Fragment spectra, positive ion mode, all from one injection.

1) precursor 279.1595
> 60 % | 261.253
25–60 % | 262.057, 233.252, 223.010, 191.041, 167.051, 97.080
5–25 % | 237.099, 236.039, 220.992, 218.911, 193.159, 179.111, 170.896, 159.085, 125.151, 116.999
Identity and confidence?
The ion is C16H23O4+. A better scan would help confirm this. It comes off at 86.1 min.

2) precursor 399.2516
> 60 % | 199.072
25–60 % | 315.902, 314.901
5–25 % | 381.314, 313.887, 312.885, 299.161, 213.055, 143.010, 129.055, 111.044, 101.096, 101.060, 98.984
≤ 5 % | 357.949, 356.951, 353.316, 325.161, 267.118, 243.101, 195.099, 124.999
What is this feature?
[M+H]+ of C18H39O7P; probably Tri(butoxyethyl)phosphate, CCCCOCCOP(=O)(OCCOCCCC)OCCOCCCC or a near isomer. Confidence 0.88. It comes off at 86.2 min.
Fragment ions: m/z 98.984 H4O4P+; m/z 101.060 C5H9O2+; m/z 101.096 C6H13O+; m/z 111.044 C6H7O2+; m/z 129.055 C6H9O3+; m/z 143.010 C2H8O5P+; m/z 199.072 C6H16O5P+; m/z 299.161 C12H28O6P+
Structure candidates for C18H39O7P [M+H]+, most likely first: Tri(butoxyethyl)phosphate, CCCCOCCOP(=O)(OCCOCCCC)OCCOCCCC (35%); tris[2-(2-methylpropoxy)ethyl] phosphate, CC(C)COCCOP(=O)(OCCOCC(C)C)OCCOCC(C)C (4%); tris[1-(2-methylpropoxy)ethyl] phosphate, CC(C)COC(C)OP(=O)(OC(C)OCC(C)C)OC(C)OCC(C)C (3%); not listed (58%)

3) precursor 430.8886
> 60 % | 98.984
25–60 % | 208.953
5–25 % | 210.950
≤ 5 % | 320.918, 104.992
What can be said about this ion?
Reads as inorganic or metal-containing ion. Confidence 0.80. It comes off at 86.3 min.

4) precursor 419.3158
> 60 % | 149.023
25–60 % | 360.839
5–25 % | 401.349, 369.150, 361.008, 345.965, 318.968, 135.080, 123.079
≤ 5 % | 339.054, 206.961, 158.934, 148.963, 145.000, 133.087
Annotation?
Likely formula C26H42O4 ([M+H]+, ion C26H43O4+). Likely class: Benzene and substituted derivatives. A better scan would help confirm this. Confidence 0.83. It comes off at 86.3 min.
Fragment ions: m/z 135.080 C9H11O+; m/z 149.023 C8H5O3+
Structure candidates for C26H42O4 [M+H]+, most likely first: Diisononyl phthalate, CC(C)CCCCCCOC(=O)c1ccccc1C(=O)OCCCCCCC(C)C (30%); Dinonyl phthalate, CCCCCCCCCOC(=O)c1ccccc1C(=O)OCCCCCCCCC (3%); Octyl decyl phthalate, CCCCCCCCCCOC(=O)c1ccccc1C(=O)OCCCCCCCC (3%); not listed (64%)

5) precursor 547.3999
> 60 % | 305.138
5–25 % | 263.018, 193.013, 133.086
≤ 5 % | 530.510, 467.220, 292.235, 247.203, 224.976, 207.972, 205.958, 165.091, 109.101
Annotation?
Likely formula C33H54O6 ([M+H]+, ion C33H55O6+). Likely class: Benzene and substituted derivatives. Confidence 0.95. It comes off at 86.6 min.
Fragment ions: m/z 193.013 C9H5O5+; m/z 305.138 C17H21O5+
Structure candidates for C33H54O6 [M+H]+, most likely first: Tris(2-ethylhexyl)trimellitate, CCCCC(CC)COC(=O)c1ccc(C(=O)OCC(CC)CCCC)c(C(=O)OCC(CC)CCCC)c1 (25%); trioctyl benzene-1,2,4-tricarboxylate, CCCCCCCCOC(=O)c1ccc(C(=O)OCCCCCCCC)c(C(=O)OCCCCCCCC)c1 (19%); tris(6-methylheptyl) benzene-1,2,4-tricarboxylate, CC(C)CCCCCOC(=O)c1ccc(C(=O)OCCCCCC(C)C)c(C(=O)OCCCCCC(C)C)c1 (5%); not listed (51%)

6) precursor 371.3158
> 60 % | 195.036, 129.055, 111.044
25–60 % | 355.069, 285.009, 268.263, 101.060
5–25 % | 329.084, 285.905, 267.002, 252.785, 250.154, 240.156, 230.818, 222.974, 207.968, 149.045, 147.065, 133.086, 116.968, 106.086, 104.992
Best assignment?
Tentatively Di(2-ethylhexyl) adipate, CCCCC(CC)COC(=O)CCCCC(=O)OCC(CC)CCCC (C22H42O4, [M+H]+). Likely class: Fatty Acyls. Confidence 0.66. It comes off at 86.7 min.
Fragment ions: m/z 101.060 C5H9O2+; m/z 111.044 C6H7O2+; m/z 129.055 C6H9O3+; m/z 147.065 C6H11O4+
Structure candidates for C22H42O4 [M+H]+, most likely first: Di(2-ethylhexyl) adipate, CCCCC(CC)COC(=O)CCCCC(=O)OCC(CC)CCCC (66%); Dioctyl adipate, CCCCCCCCOC(=O)CCCCC(=O)OCCCCCCCC (8%); 6-hexadecoxy-6-oxohexanoic acid, CCCCCCCCCCCCCCCCOC(=O)CCCCC(=O)O (3%); not listed (23%)

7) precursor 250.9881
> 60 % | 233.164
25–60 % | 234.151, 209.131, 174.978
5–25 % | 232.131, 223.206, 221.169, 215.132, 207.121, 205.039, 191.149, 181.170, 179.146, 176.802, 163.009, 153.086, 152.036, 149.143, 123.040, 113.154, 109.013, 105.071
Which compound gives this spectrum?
Reads as inorganic or metal-containing ion. A better scan would help confirm this. Confidence 0.78. It comes off at 86.8 min.

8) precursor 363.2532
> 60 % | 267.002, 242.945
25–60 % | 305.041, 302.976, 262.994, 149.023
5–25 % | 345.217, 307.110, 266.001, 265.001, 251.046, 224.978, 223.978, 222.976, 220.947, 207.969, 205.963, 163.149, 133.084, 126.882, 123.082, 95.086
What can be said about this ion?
Tentative composition C22H35O4+. Much of the strong signal is not assigned to this ion. It comes off at 86.8 min.

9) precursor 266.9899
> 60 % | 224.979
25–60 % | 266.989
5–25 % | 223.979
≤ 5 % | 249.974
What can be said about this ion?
Reads as inorganic or metal-containing ion. Confidence 0.80. It comes off at 86.8 min.

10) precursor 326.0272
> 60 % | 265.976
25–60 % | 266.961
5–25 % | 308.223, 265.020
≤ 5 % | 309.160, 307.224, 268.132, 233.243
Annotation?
Reads as inorganic or metal-containing ion. A better scan would help confirm this. Confidence 0.78. It comes off at 86.8 min.

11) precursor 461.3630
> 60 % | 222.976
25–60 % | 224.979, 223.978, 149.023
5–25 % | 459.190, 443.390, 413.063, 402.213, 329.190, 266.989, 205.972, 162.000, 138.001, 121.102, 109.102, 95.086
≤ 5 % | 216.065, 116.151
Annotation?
Tentative composition C29H49O4+. A better scan would help confirm this. Much of the strong signal is not assigned to this ion. It comes off at 86.8 min.

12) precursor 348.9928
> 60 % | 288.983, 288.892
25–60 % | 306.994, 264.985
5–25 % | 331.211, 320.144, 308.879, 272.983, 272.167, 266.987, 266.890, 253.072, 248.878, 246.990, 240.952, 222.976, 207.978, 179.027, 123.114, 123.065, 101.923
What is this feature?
Reads as inorganic or metal-containing ion. Confidence 0.80. It comes off at 87.0 min.

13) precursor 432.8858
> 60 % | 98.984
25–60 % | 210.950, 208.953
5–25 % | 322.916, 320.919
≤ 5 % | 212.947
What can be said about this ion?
Reads as inorganic or metal-containing ion. Confidence 0.80. It comes off at 87.1 min.

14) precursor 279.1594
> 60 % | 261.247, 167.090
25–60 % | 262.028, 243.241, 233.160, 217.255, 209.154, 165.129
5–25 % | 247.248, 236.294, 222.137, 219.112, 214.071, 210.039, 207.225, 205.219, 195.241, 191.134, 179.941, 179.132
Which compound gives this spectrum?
The ion is C16H23O4+. A better scan would help confirm this. It comes off at 87.2 min.

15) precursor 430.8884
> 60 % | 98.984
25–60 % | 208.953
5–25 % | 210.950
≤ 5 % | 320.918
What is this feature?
Reads as inorganic or metal-containing ion. Confidence 0.80. It comes off at 87.4 min.

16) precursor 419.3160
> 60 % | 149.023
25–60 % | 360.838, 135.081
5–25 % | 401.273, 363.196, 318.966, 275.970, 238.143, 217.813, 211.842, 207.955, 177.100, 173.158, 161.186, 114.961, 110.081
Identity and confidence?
Likely formula C26H42O4 ([M+H]+, ion C26H43O4+). Likely class: Benzene and substituted derivatives. A better scan would help confirm this. Confidence 0.83. It comes off at 87.4 min.
Fragment ions: m/z 135.081 C9H11O+; m/z 149.023 C8H5O3+
Structure candidates for C26H42O4 [M+H]+, most likely first: Diisononyl phthalate, CC(C)CCCCCCOC(=O)c1ccccc1C(=O)OCCCCCCC(C)C (30%); Dinonyl phthalate, CCCCCCCCCOC(=O)c1ccccc1C(=O)OCCCCCCCCC (3%); Octyl decyl phthalate, CCCCCCCCCCOC(=O)c1ccccc1C(=O)OCCCCCCCC (3%); not listed (64%)

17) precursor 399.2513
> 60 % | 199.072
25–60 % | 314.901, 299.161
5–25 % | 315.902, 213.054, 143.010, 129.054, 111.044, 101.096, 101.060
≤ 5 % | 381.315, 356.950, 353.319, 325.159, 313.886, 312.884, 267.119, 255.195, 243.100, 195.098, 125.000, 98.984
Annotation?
[M+H]+ of C18H39O7P; probably Tri(butoxyethyl)phosphate, CCCCOCCOP(=O)(OCCOCCCC)OCCOCCCC or a near isomer. Likely class: Organic phosphoric acids and derivatives. Confidence 0.86. It comes off at 87.4 min.
Fragment ions: m/z 101.060 C5H9O2+; m/z 101.096 C6H13O+; m/z 111.044 C6H7O2+; m/z 129.054 C6H9O3+; m/z 143.010 C2H8O5P+; m/z 199.072 C6H16O5P+; m/z 299.161 C12H28O6P+
Structure candidates for C18H39O7P [M+H]+, most likely first: Tri(butoxyethyl)phosphate, CCCCOCCOP(=O)(OCCOCCCC)OCCOCCCC (44%); not listed (56%)

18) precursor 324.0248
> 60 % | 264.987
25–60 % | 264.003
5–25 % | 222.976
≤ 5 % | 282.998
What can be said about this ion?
Reads as inorganic or metal-containing ion. A better scan would help confirm this. Confidence 0.78. It comes off at 87.6 min.

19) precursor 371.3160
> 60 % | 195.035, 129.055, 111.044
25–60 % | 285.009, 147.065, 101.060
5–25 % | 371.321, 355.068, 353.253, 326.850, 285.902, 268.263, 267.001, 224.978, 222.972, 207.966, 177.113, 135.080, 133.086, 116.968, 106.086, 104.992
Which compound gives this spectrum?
The ion is C22H43O4+. Likely class: Fatty Acyls. Confidence 1.00. It comes off at 87.8 min.
Fragment ions: m/z 101.060 C5H9O2+; m/z 111.044 C6H7O2+; m/z 129.055 C6H9O3+; m/z 135.080 C9H11O+; m/z 147.065 C6H11O4+

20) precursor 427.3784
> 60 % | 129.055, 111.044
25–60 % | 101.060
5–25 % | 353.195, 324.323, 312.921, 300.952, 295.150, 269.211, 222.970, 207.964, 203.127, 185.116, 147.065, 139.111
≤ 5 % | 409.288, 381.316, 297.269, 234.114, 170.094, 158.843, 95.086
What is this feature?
Likely formula C26H50O4 ([M+H]+, ion C26H51O4+). Likely class: Fatty Acyls. Confidence 0.95. It comes off at 87.8 min.
Fragment ions: m/z 95.086 C7H11+; m/z 101.060 C5H9O2+; m/z 111.044 C6H7O2+; m/z 129.055 C6H9O3+; m/z 139.111 C9H15O+; m/z 147.065 C6H11O4+; m/z 185.116 C10H17O3+; m/z 203.127 C10H19O4+; m/z 269.211 C16H29O3+
Structure candidates for C26H50O4 [M+H]+, most likely first: bis(8-methylnonyl) hexanedioate, CC(C)CCCCCCCOC(=O)CCCCC(=O)OCCCCCCCC(C)C (21%); didecyl hexanedioate, CCCCCCCCCCOC(=O)CCCCC(=O)OCCCCCCCCCC (8%); bis(5-methyl-2-propan-2-ylhexyl) hexanedioate, CC(C)CCC(COC(=O)CCCCC(=O)OCC(CCC(C)C)C(C)C)C(C)C (3%); not listed (68%)

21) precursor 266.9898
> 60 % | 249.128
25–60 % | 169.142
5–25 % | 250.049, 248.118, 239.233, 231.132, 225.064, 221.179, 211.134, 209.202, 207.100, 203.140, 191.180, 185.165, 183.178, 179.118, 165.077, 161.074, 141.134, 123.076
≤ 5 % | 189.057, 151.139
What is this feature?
Reads as inorganic or metal-containing ion. A better scan would help confirm this. Confidence 0.78. It comes off at 87.9 min.

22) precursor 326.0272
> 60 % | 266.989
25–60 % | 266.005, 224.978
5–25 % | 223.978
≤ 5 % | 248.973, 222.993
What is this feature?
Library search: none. Candidate ion formulas, none certain: C12H12N3O4S2+, score 0.11. Neutral losses: C2H4O2 to 266.005. It comes off at 87.9 min.

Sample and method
Sample origin: Homo sapiens
Mass spectrometer: LTQ Orbitrap Velos
Preparation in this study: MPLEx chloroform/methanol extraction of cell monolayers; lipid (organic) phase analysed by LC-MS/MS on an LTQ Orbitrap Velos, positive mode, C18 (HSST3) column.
This injection: method: lipidomics LC-MS/MS, positive mode, C18 column, LTQ Orbitrap Velos; time: 12 h; material: cultured lung cells, lipid extract; strain: Calu-3; treatment: mock infection; extract: MPLEx chloroform/methanol, organic phase (lipids)
Project: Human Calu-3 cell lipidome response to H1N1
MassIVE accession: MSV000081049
